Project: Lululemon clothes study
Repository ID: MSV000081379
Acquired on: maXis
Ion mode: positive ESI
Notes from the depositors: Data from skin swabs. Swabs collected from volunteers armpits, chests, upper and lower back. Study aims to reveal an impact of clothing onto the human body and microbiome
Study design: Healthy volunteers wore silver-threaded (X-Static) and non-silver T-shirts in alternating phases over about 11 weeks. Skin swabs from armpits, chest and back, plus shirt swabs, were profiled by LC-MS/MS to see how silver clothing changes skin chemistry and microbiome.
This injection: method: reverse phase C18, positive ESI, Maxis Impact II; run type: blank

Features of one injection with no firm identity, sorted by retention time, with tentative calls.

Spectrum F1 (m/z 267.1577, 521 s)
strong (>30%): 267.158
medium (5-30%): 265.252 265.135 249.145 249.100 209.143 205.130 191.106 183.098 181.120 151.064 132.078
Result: Composition C15H23O4+; not identified further. A better scan would help confirm this.

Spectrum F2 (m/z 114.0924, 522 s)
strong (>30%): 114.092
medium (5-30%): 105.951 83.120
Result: Ion formula probably C6H12NO+. A better scan would help confirm this.

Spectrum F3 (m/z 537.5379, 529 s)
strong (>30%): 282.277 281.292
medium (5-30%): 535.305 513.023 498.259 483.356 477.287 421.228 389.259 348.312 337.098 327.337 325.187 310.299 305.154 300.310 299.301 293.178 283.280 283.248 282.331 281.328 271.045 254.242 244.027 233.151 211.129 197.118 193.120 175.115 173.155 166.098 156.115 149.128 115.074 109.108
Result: [M+H]+ of C34H68N2O2; a weak lead is N-[2-(hexadecanoylamino)ethyl]hexadecanamide, CCCCCCCCCCCCCCCC(=O)NCCNC(=O)CCCCCCCCCCCCCCC or something close to it. A better scan would help confirm this. (p = 0.58).
Structure candidates for C34H68N2O2 [M+H]+, most likely first: N-[2-(hexadecanoylamino)ethyl]hexadecanamide, CCCCCCCCCCCCCCCC(=O)NCCNC(=O)CCCCCCCCCCCCCCC, p=58% | other, p=42%
Assigned peaks: 115.074 C6H11O2+ | 149.128 C6H17N2O2+ | 173.155 C10H21O2+ | 193.120 C12H17O2+ | 281.292 C18H37N2+ | 282.277 C18H36NO+ | 327.337 C20H43N2O+

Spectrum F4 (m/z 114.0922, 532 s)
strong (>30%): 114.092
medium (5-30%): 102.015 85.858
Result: Composition C6H12NO+; not identified further. A better scan would help confirm this.

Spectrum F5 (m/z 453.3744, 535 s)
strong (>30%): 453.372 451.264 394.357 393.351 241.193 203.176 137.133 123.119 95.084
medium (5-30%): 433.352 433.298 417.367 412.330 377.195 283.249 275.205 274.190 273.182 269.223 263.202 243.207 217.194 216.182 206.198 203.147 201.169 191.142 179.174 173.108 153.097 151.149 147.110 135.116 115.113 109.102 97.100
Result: Ion formula probably C31H49O2+. A better scan would help confirm this.

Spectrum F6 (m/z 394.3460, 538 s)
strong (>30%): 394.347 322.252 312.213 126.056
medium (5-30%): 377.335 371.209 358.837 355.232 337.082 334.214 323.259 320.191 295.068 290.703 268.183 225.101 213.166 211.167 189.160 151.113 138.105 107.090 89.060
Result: Ion formula probably C28H44N+. A better scan would help confirm this. Much of the strong signal is not assigned to this ion.

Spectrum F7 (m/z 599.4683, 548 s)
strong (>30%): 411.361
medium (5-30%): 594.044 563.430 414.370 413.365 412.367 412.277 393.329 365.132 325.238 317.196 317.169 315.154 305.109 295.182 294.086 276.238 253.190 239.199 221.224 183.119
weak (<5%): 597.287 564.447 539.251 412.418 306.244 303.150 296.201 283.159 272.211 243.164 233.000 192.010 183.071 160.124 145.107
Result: Ion formula probably C38H63O5+. A better scan would help confirm this. (p = 0.72).
Structure candidates for C38H62O5 [M+H]+, most likely first: CCC(CCC(C)C1CCC2C3C(=O)C=C4CC(OC(=O)CCCCCCCC(=O)O)CCC4(C)C3CCC12C)C(C)C (in silico), p=10% | other, p=90%
Assigned peaks: 221.224 C16H29+ | 239.199 C15H27O2+ | 325.238 C19H33O4+ | 411.361 C29H47O+ (C9H16O4 lost) | 413.365 C25H49O4+ (C13H14O lost)

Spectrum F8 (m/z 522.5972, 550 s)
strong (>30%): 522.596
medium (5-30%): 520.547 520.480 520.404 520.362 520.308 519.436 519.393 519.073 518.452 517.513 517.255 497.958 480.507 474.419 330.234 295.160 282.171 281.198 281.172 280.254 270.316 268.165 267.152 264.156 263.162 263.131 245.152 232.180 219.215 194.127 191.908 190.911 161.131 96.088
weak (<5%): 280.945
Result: Ion formula probably C36H76N+. A better scan would help confirm this. Much of the strong signal is not assigned to this ion.

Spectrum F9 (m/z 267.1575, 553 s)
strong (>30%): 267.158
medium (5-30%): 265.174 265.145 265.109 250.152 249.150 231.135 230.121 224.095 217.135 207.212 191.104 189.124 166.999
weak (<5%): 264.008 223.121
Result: Ion formula probably C15H23O4+. A better scan would help confirm this.

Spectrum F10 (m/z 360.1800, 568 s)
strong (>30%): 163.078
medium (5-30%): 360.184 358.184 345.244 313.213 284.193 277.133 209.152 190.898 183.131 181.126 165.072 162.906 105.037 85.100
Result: Ion formula probably C20H26NO5+. A better scan would help confirm this. Much of the strong signal is not assigned to this ion.

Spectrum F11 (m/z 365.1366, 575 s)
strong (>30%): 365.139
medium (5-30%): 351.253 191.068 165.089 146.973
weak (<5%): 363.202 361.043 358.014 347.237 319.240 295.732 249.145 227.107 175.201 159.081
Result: Ion formula probably C20H22NaO5+. This ion alone may not settle the call.

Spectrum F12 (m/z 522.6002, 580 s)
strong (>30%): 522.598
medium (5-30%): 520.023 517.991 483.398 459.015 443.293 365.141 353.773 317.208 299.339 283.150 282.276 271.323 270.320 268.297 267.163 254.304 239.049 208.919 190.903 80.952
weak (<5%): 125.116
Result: Ion formula probably C36H76N+. A better scan would help confirm this. Much of the strong signal is not assigned to this ion.

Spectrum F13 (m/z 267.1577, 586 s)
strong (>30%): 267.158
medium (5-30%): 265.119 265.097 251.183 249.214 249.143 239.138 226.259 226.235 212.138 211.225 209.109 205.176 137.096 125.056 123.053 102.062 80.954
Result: Ion formula probably C13H24NaO4+. A better scan would help confirm this.

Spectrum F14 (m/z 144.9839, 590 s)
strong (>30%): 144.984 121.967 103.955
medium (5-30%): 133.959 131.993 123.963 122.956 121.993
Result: Ion formula probably C5H2N2NaS+. A better scan would help confirm this. Much of the strong signal is not assigned to this ion.

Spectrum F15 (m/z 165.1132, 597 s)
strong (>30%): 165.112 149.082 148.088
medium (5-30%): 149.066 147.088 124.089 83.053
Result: Ion formula probably C8H13N4+. (p = 0.71).
Assigned peaks: 148.088 C8H10N3+ (NH3 lost) | 149.082 C7H9N4+ (CH4 lost) | 165.112 C8H13N4+ precursor

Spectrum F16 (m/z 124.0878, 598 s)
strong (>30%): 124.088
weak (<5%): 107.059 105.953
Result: Composition C6H10N3+; not identified further. A better scan would help confirm this.
